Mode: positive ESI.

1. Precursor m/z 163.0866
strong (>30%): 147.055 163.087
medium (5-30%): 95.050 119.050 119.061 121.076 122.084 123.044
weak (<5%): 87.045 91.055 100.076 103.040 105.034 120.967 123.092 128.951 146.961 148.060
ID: Likely formula C9H10N2O ([M+H]+, ion C9H11N2O+). Confidence 0.84. tR 0.5 min.
Fragment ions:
- 95.050 C6H7O+
- 119.050 C8H7O+
- 119.061 C7H7N2+
- 121.076 C7H9N2+
- 147.055 C8H7N2O+
- 163.087 precursor

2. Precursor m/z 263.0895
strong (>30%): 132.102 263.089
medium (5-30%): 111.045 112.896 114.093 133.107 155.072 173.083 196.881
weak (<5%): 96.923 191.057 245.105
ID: Fragments with one fitting formula: 114.093 C6H12NO+, 111.045 C6H7O2+. tR 0.5 min.

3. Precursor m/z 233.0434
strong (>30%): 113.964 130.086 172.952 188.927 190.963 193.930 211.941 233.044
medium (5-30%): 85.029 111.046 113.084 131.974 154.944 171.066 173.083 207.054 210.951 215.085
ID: Reads as inorganic or metal-containing ion. A better scan would help confirm this. Confidence 0.78. tR 0.5 min.

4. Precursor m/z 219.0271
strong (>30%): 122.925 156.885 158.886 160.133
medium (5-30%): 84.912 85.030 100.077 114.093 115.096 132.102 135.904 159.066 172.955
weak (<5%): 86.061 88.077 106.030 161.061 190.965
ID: Fragments with one fitting formula: 85.030 C4H5O2+. tR 0.3 min.

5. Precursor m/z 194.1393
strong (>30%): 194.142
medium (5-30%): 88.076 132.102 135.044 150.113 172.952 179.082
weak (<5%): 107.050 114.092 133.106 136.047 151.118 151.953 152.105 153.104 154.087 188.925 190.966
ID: Fragments with one fitting formula: 150.113 C6H16NO3+, 88.076 C4H10NO+. tR 0.3 min.

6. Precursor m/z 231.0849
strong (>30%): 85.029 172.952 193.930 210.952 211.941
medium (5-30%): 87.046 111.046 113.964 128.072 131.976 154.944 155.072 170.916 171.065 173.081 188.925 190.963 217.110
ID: Tentative composition C9H12N4NaO2+. A better scan would help confirm this. Some main peaks are unassigned, so the spectrum may be mixed. tR 0.6 min.

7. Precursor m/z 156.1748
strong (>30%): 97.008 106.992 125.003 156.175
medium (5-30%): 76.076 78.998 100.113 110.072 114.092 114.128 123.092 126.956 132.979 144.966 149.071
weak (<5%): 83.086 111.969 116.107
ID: Composition C10H22N+; not identified further. Some main peaks are unassigned, so the spectrum may be mixed. tR 0.5 min.

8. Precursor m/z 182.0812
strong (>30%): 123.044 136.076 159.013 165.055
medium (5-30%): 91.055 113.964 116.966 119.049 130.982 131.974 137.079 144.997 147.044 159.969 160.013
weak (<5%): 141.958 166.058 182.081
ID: Likely Tyrosine, NC(Cc1ccc(O)cc1)C(=O)O (C9H11NO3, [M+H]+). Class: Carboxylic acids and derivatives. Confidence 0.85. tR 0.4 min.
Candidates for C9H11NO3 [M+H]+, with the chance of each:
- Tyrosine, NC(Cc1ccc(O)cc1)C(=O)O 0.85
- none of these 0.15
Fragment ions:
- 91.055 C7H7+ benzyl/tropylium
- 119.049 C8H7O+
- 123.044 C7H7O2+
- 136.076 C8H10NO+ tyrosine immonium
- 147.044 C9H7O2+
- 165.055 C9H9O3+
- 182.081 precursor

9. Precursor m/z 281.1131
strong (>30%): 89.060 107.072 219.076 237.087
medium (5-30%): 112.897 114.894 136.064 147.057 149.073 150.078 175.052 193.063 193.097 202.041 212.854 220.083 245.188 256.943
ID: Tentative composition C13H17N2O5+. A better scan would help confirm this. Confidence 0.73. tR 0.5 min.
Candidates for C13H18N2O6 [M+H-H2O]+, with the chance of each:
- Cc1ccc(NC(=O)OCCO)cc1NC(=O)OCCO 0.16
- none of these 0.84
Fragment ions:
- 89.060 C4H9O2+
- 107.072 C4H11O3+
- 149.073 C8H9N2O+
- 193.063 C9H9N2O3+
- 193.097 C10H13N2O2+
- 219.076 C11H11N2O3+
- 237.087 C11H13N2O4+

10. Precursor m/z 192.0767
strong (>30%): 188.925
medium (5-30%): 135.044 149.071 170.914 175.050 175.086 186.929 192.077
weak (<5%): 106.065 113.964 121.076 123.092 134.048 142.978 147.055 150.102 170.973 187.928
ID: Tentative composition C9H10N3O2+. Some main peaks are unassigned, so the spectrum may be mixed. tR 0.5 min.

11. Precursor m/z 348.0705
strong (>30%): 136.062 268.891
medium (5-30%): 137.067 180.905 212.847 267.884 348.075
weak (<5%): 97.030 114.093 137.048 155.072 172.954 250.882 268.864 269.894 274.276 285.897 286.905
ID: [M+H]+ of C10H14N5O7P; best candidate, uncertain: adenosine 5'-monophosphate, Nc1ncnc2c1ncn2C1OC(COP(=O)(O)O)C(O)C1O. Class: Purine nucleotides. Confidence 0.61. tR 0.5 min.
Candidates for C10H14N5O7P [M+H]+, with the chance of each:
- adenosine 5'-monophosphate, Nc1ncnc2c1ncn2C1OC(COP(=O)(O)O)C(O)C1O 0.61
- 7-(5-O-phosphono-ribofuranosyl)-7H-purin-2-amine, N=c1nc2ncn(C3OC(COP(=O)(O)O)C(O)C3O)c2c[nH]1 0.05
- Alpha-adenosine monophosphate, Nc1ncnc2ncn(C3OC(COP(=O)(O)O)C(O)C3O)c12 0.04
- 2'-Adenylic acid, Nc1ncnc2c1ncn2C1OC(CO)C(O)C1OP(=O)(O)O 0.03
- none of these 0.27
Fragment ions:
- 114.093 C6H12NO+
- 348.075 precursor

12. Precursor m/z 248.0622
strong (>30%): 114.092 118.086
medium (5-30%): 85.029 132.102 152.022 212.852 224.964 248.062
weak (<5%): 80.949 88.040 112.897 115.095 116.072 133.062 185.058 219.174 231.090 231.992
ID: Not annotated. tR 0.4 min.

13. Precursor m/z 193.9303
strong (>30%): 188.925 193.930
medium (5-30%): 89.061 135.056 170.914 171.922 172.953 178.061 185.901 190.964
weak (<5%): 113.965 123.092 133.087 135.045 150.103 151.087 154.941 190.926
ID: Reads as iron adduct ion (FeC3H5NO3Cl+). Confidence 0.96. tR 0.4 min.

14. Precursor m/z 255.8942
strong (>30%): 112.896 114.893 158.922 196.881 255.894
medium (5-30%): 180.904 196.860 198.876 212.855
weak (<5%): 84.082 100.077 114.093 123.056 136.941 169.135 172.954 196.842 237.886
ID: Reads as inorganic or metal-containing ion. Confidence 0.80. tR 0.4 min.

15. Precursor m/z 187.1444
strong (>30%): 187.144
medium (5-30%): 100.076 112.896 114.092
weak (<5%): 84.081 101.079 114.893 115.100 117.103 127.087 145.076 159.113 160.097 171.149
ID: Tentative composition C9H19N2O2+. Confidence 0.53. tR 0.3 min.
Fragment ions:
- 100.076 C5H10NO+
- 114.092 C6H12NO+
- 159.113 C7H15N2O2+
- 187.144 precursor

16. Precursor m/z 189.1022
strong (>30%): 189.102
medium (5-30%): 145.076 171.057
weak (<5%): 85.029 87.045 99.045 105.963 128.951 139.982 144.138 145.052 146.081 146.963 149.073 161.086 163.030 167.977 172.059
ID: Likely formula C11H12N2O ([M+H]+, ion C11H13N2O+). tR 0.6 min.

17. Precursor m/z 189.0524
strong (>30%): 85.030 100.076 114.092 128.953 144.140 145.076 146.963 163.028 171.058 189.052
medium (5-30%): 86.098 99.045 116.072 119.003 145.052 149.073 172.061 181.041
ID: Fragments with one fitting formula: 85.030 C4H5O2+. tR 0.4 min.

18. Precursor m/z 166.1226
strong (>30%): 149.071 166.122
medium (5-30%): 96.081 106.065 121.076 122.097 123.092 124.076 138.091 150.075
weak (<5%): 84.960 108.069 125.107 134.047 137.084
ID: Composition C10H16NO+; not identified further. Some main peaks are unassigned, so the spectrum may be mixed. tR 0.4 min.

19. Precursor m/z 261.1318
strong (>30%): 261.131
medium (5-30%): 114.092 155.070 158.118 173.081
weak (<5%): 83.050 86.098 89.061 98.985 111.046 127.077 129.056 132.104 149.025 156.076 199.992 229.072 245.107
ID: Tentative composition C10H22NaO6+. This ion alone may not settle the call. Confidence 0.62. tR 0.6 min.
Fragment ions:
- 83.050 C5H7O+
- 111.046 C6H7O2+
- 127.077 C7H11O2+
- 129.056 C6H9O3+
- 261.131 precursor

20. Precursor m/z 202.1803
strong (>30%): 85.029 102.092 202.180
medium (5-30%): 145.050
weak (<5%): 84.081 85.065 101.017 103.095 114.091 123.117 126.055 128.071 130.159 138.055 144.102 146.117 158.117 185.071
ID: [M+H]+ of C11H23NO2; best candidate, uncertain: 4-Hydroxy-1-(2-hydroxyethyl)-2,2,6,6-tetramethylpiperidine, CC1(C)CC(O)CC(C)(C)N1CCO. Confidence 0.67. tR 0.4 min.
Candidates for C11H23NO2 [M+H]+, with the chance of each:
- 4-Hydroxy-1-(2-hydroxyethyl)-2,2,6,6-tetramethylpiperidine, CC1(C)CC(O)CC(C)(C)N1CCO 0.67
- none of these 0.33
Fragment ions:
- 85.029 C4H5O2+
- 85.065 C5H9O+
- 102.092 C5H12NO+
- 123.117 C9H15+
- 146.117 C7H16NO2+
- 202.180 precursor

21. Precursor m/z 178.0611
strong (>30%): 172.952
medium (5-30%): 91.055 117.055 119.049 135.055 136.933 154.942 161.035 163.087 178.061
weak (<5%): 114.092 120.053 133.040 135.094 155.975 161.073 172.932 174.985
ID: Composition C8H8N3O2+; not identified further. tR 0.6 min.

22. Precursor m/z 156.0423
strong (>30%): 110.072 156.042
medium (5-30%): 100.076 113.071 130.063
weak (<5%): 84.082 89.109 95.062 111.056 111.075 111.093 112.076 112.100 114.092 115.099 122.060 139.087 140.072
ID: No annotation. tR 0.3 min.

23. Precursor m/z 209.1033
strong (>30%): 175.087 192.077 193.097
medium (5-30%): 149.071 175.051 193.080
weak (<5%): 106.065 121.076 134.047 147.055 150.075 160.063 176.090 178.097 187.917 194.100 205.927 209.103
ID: Likely formula C9H12N4O2 ([M+H]+, ion C9H13N4O2+). Confidence 0.72. tR 0.6 min.
Candidates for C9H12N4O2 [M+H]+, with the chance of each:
- [3-(carbamoylamino)-4-methylphenyl]urea, Cc1ccc(NC(N)=O)cc1NC(N)=O 0.41
- [3-(carbamoylamino)-2-methylphenyl]urea, Cc1c(NC(N)=O)cccc1NC(N)=O 0.03
- none of these 0.56
Fragment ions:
- 147.055 C8H7N2O+
- 149.071 C8H9N2O+
- 192.077 C9H10N3O2+
- 209.103 precursor

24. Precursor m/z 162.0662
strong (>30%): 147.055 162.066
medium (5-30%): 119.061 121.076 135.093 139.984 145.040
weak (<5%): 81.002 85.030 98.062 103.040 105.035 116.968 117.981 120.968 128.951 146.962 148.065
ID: Composition C8H8N3O+; not identified further. A better scan would help confirm this. tR 0.5 min.

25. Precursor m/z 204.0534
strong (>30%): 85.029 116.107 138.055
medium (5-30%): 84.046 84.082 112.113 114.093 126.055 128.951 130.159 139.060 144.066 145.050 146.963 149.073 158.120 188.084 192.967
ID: Tentative composition C8H11KN3O+. This ion alone may not settle the call. tR 0.5 min.

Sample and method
Species: Homo sapiens
MS platform: Q Exactive
Preparation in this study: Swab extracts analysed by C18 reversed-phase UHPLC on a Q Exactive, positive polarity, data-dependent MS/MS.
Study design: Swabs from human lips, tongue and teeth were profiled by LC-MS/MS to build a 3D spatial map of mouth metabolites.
Material: mouth swab
Method: C18 RP-UHPLC, Q Exactive, positive mode
Data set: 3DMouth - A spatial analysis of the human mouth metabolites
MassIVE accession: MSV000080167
